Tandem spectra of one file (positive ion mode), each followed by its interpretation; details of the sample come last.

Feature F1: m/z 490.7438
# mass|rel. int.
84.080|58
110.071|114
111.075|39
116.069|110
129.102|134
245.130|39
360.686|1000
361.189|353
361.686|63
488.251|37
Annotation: Low-mass fragments fit 116.069 C5H10NO2+, 84.080 C5H10N+. Observed at 1.6 min.

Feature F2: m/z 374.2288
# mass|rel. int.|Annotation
86.096|1000|C5H12N+
110.072|185|
129.100|338|
147.077|160|C5H11N2O3+
199.181|466|C11H23N2O+
201.125|156|C9H17N2O3+
227.182|182|
261.145|225|
262.139|200|C10H20N3O5+
354.164|146|
Annotation: Likely formula C17H31N3O6 ([M+H]+, ion C17H32N3O6+). This scan alone may not settle the call. Observed at 1.5 min.
Possible structures for C17H31N3O6 [M+H]+ (probability): Leu-Leu-Glu, CC(C)CC(N)C(=O)NC(CC(C)C)C(=O)NC(CCC(=O)O)C(=O)O, p=0.08; Ile-Ile-Glu, CCC(C)C(N)C(=O)NC(C(=O)NC(CCC(=O)O)C(=O)O)C(C)CC, p=0.04; Leu-Ile-Glu, CCC(C)C(NC(=O)C(N)CC(C)C)C(=O)NC(CCC(=O)O)C(=O)O, p=0.04; Ile-Leu-Glu, CCC(C)C(N)C(=O)NC(CC(C)C)C(=O)NC(CCC(=O)O)C(=O)O, p=0.03; something else, p=0.81

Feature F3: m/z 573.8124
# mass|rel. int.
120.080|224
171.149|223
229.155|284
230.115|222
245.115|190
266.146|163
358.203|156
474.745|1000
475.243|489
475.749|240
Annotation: No confident match or formula. Observed at 2.8 min.

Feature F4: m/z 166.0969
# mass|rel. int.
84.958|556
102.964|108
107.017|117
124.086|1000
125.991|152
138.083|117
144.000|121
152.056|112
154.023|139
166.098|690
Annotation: Likely formula C8H11N3O ([M+H]+, ion C8H12N3O+). Observed at 3.6 min.

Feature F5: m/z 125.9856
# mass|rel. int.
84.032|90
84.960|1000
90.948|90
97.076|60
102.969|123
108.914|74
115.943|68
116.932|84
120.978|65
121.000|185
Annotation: Likely calcium adduct ion: CaC3H4NO2+. This scan alone may not settle the call. Observed at 12.8 min.

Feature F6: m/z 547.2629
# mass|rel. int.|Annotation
84.079|63|C5H10N+
112.086|74|C5H10N3+
120.080|252|C8H10N+
129.106|60|
147.077|83|C5H11N2O3+
268.140|79|
286.151|81|C11H20N5O4+
530.238|88|C24H32N7O7+ (loss of NH3)
545.225|103|
547.262|1000|precursor
Annotation: Likely formula C24H34N8O7 ([M+H]+, ion C24H35N8O7+). Likely class: Polypeptides. This scan alone may not settle the call. Observed at 1.5 min.
Possible structures for C24H34N8O7 [M+H]+ (probability): N=C(N)NCCCC(NC(=O)C1CCC(=O)N1)C(=O)NC(Cc1ccccc1)C(=O)NC(CC(N)=O)C(=O)O (in silico), p=0.14; something else, p=0.86

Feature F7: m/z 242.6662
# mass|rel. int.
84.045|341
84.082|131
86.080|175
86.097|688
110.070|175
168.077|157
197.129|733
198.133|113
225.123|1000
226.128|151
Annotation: Unassigned. Observed at 1.2 min.

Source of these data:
Study organism: Escherichia coli
MS platform: maXis 4G
Run details: material: culture supernatant; extract: solid-phase extraction, methanol eluate; medium: tryptic soy broth
Title: AMG Bloom Attack
Repository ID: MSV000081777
